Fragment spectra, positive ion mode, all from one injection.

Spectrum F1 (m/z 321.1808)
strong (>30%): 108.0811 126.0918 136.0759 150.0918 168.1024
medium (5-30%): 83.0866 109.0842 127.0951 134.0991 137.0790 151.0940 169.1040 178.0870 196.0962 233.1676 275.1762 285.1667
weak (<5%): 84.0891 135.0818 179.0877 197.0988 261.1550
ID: Likely formula C17H24N2O4 ([M+H]+, ion C17H25N2O4+). Eluted at 4.0 min.
Fragment ions: 275.1762: C16H23N2O2+ loss of CH2O2; 178.0870: C10H12NO2+ loss of C7H13NO2; 168.1024: C9H14NO2+ loss of C8H11NO2; 150.0918: C9H12NO+ loss of C8H13NO3; 136.0759: C8H10NO+ loss of C9H15NO3; 126.0918: C7H12NO+ loss of C10H13NO3; 108.0811: C7H10N+; 83.0866: C6H11+

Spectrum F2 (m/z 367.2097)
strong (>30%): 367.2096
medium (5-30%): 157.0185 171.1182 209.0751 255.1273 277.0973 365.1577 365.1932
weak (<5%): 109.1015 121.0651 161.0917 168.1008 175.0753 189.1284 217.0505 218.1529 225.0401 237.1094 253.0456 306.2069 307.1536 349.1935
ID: Best ion formula, uncertain: C18H32NaO6+. Eluted at 4.0 min.

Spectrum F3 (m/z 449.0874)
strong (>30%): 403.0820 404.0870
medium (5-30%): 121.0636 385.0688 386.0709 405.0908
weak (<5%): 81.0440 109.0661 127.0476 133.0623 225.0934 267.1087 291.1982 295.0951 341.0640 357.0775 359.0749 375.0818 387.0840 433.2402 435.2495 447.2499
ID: Best ion formula, uncertain: C24H17O9+. A better scan would help confirm this. Eluted at 4.1 min.
Fragment ions: 403.0820: C23H15O7+ loss of CH2O2

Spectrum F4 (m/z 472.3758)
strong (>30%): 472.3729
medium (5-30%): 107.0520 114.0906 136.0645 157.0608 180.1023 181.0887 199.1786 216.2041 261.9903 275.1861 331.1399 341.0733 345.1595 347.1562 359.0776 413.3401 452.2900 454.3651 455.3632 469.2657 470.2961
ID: Best ion formula, uncertain: C25H50N3O5+. A better scan would help confirm this. Eluted at 4.1 min.

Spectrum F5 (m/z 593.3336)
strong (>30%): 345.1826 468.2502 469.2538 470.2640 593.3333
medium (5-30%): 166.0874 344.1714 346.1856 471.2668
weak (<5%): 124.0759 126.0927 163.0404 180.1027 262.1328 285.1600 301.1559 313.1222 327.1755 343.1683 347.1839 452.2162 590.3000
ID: [M+H]+ of C33H44N4O6; best candidate, uncertain: Urobilinogen, CCC1=C(C)C(Cc2[nH]c(Cc3[nH]c(CC4NC(=O)C(C)=C4CC)c(C)c3CCC(=O)O)c(CCC(=O)O)c2C)NC1=O. Class: Tetrapyrroles and derivatives. Eluted at 4.1 min.
Candidates for C33H44N4O6 [M+H]+, with the chance of each: 0.58 Urobilinogen, CCC1=C(C)C(Cc2[nH]c(Cc3[nH]c(CC4NC(=O)C(C)=C4CC)c(C)c3CCC(=O)O)c(CCC(=O)O)c2C)NC1=O; 0.04 CCC=C(C)C(Cc1[nH]c(C=C2N=C(CC3NC(=O)C(C)=C3CC)C(C)=C2CCC(=O)O)c(CCC(=O)O)c1C)NC=O; 0.04 CCC1=C(C)C(Cc2[nH]c(Cc3[nH]c(CC4NC(=O)C(CC)=C4C)c(C)c3CCC(=O)O)c(CCC(=O)O)c2C)NC1=O; 0.34 not listed
Fragment ions: 593.3333: C33H45N4O6+ precursor; 470.2640: C26H36N3O5+ loss of C7H9NO; 468.2502: C26H34N3O5+ loss of C7H11NO; 345.1826: C19H25N2O4+; 301.1559: C17H21N2O3+; 180.1027: C10H14NO2+; 166.0874: C9H12NO2+

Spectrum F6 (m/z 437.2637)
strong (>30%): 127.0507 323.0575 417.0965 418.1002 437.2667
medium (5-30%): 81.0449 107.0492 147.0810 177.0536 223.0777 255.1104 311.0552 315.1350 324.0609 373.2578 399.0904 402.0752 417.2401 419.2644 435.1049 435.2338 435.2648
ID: Best ion formula, uncertain: C23H37N2O6+. A better scan would help confirm this. Some main peaks are unassigned, so the spectrum may be mixed. Eluted at 4.1 min.

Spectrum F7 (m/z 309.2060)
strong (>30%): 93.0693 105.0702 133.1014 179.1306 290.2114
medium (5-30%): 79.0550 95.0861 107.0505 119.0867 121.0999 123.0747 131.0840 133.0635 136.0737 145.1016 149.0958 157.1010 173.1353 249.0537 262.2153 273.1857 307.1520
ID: Best ion formula, uncertain: C18H29O4+. Eluted at 4.2 min.

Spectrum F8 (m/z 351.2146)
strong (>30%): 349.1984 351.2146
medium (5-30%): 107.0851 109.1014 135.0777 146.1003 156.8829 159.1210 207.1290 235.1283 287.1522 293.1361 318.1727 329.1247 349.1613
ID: Best ion formula, uncertain: C18H32NaO5+. This spectrum alone may not be enough to confirm it. Eluted at 4.3 min.

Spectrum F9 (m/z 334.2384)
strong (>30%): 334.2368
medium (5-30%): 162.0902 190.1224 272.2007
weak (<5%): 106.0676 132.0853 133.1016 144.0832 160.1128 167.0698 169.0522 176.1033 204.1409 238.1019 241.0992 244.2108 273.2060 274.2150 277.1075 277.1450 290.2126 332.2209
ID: Best ion formula, uncertain: C20H32NO3+. Eluted at 4.3 min.
Fragment ions: 334.2368: C20H32NO3+ precursor; 290.2126: C18H28NO2+ loss of C2H4O; 272.2007: C18H26NO+ loss of C2H6O2; 190.1224: C12H16NO+ loss of C8H16O2; 167.0698: C9H11O3+ loss of C11H21N; 160.1128: C11H14N+ loss of C9H18O3; 133.1016: C10H13+

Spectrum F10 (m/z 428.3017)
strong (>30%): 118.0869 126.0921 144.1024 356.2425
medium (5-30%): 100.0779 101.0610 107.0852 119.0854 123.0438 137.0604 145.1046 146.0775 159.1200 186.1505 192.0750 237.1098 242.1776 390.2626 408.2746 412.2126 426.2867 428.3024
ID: Best ion formula, uncertain: C23H42NO6+. Eluted at 4.3 min.
Candidates, with the chance of each: 0.14 CCCCCCC(CCCCCC(C(=O)O)C(=O)O)COC(=O)C1CCN(C)CC1 as [M+H]+; 0.05 COC1CCC2(C)OCC(C)C3CC(C)C(OC(C)=O)C4C(CC1(C)O)OC2C34 as [M+NH4]+; 0.81 not listed
Fragment ions: 428.3024: C23H42NO6+ precursor; 356.2425: C19H34NO5+ loss of C4H8O; 144.1024: C7H14NO2+; 137.0604: C8H9O2+; 126.0921: C7H12NO+; 119.0854: C9H11+; 118.0869: C5H12NO2+; 107.0852: C8H11+

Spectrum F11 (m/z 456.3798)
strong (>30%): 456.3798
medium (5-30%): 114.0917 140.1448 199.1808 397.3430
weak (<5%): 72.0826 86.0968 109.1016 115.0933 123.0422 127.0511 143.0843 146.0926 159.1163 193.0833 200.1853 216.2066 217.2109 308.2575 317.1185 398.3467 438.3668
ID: Formula candidates: C25H50N3O4+ (55% of fragment height). Top candidate: [M+H]+ of C25H49N3O4. Assuming C25H50N3O4+: assigned ions: 397.3430 C23H45N2O3+, 216.2066 C11H26N3O+, 199.1808 C11H23N2O+, 159.1163 C12H15+, 146.0926 C5H12N3O2+, 127.0511 C5H7N2O2+, 114.0917 C6H12NO+, 109.1016 C8H13+, 86.0968 C5H12N+. Eluted at 4.4 min.

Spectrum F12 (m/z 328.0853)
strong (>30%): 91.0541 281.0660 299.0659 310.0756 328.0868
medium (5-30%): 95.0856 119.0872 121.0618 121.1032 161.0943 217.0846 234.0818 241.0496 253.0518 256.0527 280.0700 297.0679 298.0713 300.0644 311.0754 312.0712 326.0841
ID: Best ion formula, uncertain: C17H15ClN3O2+. Eluted at 4.4 min.

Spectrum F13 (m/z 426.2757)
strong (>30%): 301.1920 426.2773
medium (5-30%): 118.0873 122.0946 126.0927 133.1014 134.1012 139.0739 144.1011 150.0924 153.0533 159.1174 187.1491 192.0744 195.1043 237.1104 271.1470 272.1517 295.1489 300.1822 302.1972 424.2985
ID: Best ion formula, uncertain: C25H36N3O3+. Eluted at 4.4 min.
Fragment ions: 426.2773: C25H36N3O3+ precursor; 301.1920: C18H25N2O2+ loss of C7H11NO; 272.1517: C16H20N2O2+•; 187.1491: C14H19+; 159.1174: C12H15+; 150.0924: C9H12NO+; 133.1014: C10H13+; 118.0873: C5H12NO2+

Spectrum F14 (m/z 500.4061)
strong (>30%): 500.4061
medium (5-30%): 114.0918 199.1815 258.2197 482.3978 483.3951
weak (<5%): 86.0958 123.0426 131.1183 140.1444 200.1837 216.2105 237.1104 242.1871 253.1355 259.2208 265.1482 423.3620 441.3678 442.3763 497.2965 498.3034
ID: Best ion formula, uncertain: C27H54N3O5+. Eluted at 4.5 min.
Fragment ions: 500.4061: C27H54N3O5+ precursor; 482.3978: C27H52N3O4+ loss of H2O; 441.3678: C25H49N2O4+ loss of C2H5NO; 242.1871: C12H24N3O2+; 199.1815: C11H23N2O+; 140.1444: C9H18N+; 131.1183: C6H15N2O+; 114.0918: C6H12NO+; 86.0958: C5H12N+

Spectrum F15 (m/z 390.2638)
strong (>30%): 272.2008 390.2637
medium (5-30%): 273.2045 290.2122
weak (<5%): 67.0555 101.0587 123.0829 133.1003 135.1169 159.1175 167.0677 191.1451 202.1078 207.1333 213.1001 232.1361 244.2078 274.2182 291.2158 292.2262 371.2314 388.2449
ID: Likely formula C23H35NO4 ([M+H]+, ion C23H36NO4+). Eluted at 4.5 min.
Fragment ions: 390.2637: C23H36NO4+ precursor; 290.2122: C18H28NO2+ loss of C5H8O2; 274.2182: C18H28NO+ loss of C5H8O3; 272.2008: C18H26NO+ loss of C5H10O3; 244.2078: C17H26N+ loss of C6H10O4; 135.1169: C10H15+

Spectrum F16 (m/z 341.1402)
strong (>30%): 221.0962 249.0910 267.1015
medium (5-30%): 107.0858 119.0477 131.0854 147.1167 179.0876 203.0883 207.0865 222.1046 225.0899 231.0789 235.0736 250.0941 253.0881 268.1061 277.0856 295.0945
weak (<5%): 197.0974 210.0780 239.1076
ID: Best ion formula, uncertain: C20H21O5+. A better scan would help confirm this. Eluted at 4.5 min.
Candidates for C20H20O5 [M+H]+, with the chance of each: 0.12 3-[6-(3-ethoxy-3-oxopropyl)dibenzofuran-4-yl]propanoic acid, CCOC(=O)CCc1cccc2c1oc1c(CCC(=O)O)cccc12; 0.09 CCOC1(C)c2ccc3c(c2CCC1O)C(=O)C(=O)c1c(C)coc1-3; 0.79 not listed
Fragment ions: 277.0856: C18H13O3+ loss of C2H8O2; 267.1015: C17H15O3+ loss of C3H6O2; 249.0910: C17H13O2+ loss of C3H8O3; 239.1076: C16H15O2+ loss of C4H6O3; 221.0962: C16H13O+ loss of C4H8O4; 197.0974: C14H13O+ loss of C6H8O4; 147.1167: C11H15+ loss of C9H6O5; 131.0854: C10H11+; 107.0858: C8H11+

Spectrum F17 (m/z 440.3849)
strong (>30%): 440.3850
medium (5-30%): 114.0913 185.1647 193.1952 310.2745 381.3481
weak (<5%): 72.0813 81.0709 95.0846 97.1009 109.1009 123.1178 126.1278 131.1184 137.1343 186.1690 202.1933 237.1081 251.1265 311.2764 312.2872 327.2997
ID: Best ion formula, uncertain: C25H50N3O3+. Eluted at 4.6 min.
Fragment ions: 440.3850: C25H50N3O3+ precursor; 381.3481: C23H45N2O2+ loss of C2H5NO; 310.2745: C19H36NO2+ loss of C6H14N2O; 193.1952: C14H25+; 185.1647: C10H21N2O+; 131.1184: C6H15N2O+; 126.1278: C8H16N+; 123.1178: C9H15+; 114.0913: C6H12NO+; 109.1009: C8H13+; 97.1009: C7H13+; 81.0709: C6H9+; 72.0813: C4H10N+

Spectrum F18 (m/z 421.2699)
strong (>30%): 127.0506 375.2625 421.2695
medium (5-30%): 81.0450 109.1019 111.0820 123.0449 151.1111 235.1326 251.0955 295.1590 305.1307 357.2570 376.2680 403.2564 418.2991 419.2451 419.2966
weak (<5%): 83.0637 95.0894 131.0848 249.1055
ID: Best ion formula, uncertain: C23H37N2O5+. Eluted at 4.7 min.
Fragment ions: 421.2695: C23H37N2O5+ precursor; 235.1326: C14H19O3+ loss of C9H18N2O2; 127.0506: C5H7N2O2+; 109.1019: C8H13+; 81.0450: C4H5N2+

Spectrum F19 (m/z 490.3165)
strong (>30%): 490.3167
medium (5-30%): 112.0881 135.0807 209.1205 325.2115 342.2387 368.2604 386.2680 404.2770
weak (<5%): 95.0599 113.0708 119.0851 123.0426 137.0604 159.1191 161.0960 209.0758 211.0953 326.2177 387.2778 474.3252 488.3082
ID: Best ion formula, uncertain: C28H44NO6+. A better scan would help confirm this. Eluted at 4.7 min.

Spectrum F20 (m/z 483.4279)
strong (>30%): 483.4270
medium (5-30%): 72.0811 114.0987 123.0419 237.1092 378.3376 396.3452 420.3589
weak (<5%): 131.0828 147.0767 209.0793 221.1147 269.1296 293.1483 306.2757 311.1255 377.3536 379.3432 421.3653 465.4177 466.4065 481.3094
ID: Best ion formula, uncertain: C27H55N4O3+. Eluted at 4.9 min.
Fragment ions: 483.4270: C27H55N4O3+ precursor; 465.4177: C27H53N4O2+ loss of H2O; 421.3653: C25H47N3O2+•; 420.3589: C25H46N3O2+ loss of C2H9NO; 378.3376: C24H44NO2+ loss of C3H11N3O; 377.3536: C24H45N2O+ loss of C3H10N2O2; 306.2757: C15H36N3O3+ loss of C12H19N; 147.0767: C5H11N2O3+; 131.0828: C5H11N2O2+; 72.0811: C4H10N+

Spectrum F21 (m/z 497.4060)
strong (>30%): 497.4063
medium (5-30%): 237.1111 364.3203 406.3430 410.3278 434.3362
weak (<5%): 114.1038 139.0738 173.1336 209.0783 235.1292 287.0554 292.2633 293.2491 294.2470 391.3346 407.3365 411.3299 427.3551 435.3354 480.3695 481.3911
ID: Losses from the precursor: C3H9NO2 to 406.3430. Small ions: 173.1336 C13H17+. Eluted at 5.0 min.

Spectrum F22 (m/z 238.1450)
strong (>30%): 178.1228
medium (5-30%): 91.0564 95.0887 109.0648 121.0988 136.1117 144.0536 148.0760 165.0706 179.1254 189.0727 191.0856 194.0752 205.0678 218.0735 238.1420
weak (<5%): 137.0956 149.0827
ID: Likely formula C13H19NO3 ([M+H]+, ion C13H20NO3+). A better scan would help confirm this. Eluted at 5.0 min.
Fragment ions: 238.1420: C13H20NO3+ precursor; 178.1228: C11H16NO+ loss of C2H4O2; 148.0760: C9H10NO+ loss of C4H10O2; 137.0956: C9H13O+ loss of C4H7NO2; 136.1117: C9H14N+ loss of C4H6O3; 109.0648: C7H9O+ loss of C6H11NO2

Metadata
Source: Rhinoceros unicornis
Acquired on: maXis
Study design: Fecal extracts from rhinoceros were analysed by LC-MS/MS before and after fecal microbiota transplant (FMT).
Preparation in this study: Fecal samples extracted with standard methanol extraction; Bruker maXis Impact QTOF, C18 reversed-phase UHPLC, positive polarity LC-MS/MS.
Run details: material: feces; method: maXis C18 UHPLC positive; extract: methanol
Study: SD Zoo - Rhino FMT - Maxis
